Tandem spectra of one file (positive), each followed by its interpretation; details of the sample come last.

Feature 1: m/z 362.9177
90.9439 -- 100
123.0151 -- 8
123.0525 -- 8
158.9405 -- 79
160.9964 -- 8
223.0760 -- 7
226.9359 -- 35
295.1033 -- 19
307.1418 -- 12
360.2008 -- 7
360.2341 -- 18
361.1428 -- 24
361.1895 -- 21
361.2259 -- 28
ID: Likely inorganic or metal-containing ion. Estimated probability 0.80. Elutes at 11.4 min.

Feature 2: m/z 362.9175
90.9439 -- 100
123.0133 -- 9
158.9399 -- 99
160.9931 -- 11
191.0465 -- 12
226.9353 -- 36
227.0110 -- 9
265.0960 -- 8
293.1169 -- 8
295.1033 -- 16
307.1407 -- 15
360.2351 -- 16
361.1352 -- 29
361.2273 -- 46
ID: Likely inorganic or metal-containing ion. Estimated probability 0.80. Elutes at 11.5 min.

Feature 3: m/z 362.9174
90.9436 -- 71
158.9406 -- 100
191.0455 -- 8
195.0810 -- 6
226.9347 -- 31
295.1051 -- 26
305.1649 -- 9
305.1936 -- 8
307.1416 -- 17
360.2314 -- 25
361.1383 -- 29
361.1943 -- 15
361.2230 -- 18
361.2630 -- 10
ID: Likely inorganic or metal-containing ion. Estimated probability 0.80. Elutes at 11.5 min.

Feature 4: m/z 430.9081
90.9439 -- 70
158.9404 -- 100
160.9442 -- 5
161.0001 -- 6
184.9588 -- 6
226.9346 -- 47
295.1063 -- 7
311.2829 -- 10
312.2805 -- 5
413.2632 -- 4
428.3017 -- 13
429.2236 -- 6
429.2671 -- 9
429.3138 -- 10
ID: Likely inorganic or metal-containing ion. Estimated probability 0.80. Elutes at 11.9 min.

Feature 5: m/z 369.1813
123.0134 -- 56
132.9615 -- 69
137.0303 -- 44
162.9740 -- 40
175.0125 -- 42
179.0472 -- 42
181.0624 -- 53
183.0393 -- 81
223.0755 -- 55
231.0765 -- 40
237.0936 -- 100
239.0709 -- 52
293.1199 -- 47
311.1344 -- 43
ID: Ion formula probably C21H25N2O4+. Elutes at 12.0 min.

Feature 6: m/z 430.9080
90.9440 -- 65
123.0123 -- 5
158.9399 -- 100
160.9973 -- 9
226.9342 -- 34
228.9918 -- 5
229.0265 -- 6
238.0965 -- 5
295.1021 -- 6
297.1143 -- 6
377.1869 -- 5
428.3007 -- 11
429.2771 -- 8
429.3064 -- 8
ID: Likely inorganic or metal-containing ion. Estimated probability 0.80. Elutes at 12.0 min.

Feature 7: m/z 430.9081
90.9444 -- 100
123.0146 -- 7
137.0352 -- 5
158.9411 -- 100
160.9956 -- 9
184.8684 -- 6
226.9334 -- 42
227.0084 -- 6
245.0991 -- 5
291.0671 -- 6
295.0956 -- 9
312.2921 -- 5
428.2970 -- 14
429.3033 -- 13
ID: Likely inorganic or metal-containing ion. Estimated probability 0.80. Elutes at 12.0 min.

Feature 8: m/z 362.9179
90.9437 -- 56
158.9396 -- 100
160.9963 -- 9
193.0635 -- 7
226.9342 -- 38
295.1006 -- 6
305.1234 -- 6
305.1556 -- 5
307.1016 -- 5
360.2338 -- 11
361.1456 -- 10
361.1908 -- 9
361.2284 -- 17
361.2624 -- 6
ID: Likely inorganic or metal-containing ion. Estimated probability 0.80. Elutes at 12.0 min.

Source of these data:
Acquired on: maXis
This injection: method: C18 reverse phase, ESI positive, maXis; run type: blank
Data set: Sarcophyton coral samples from Palau
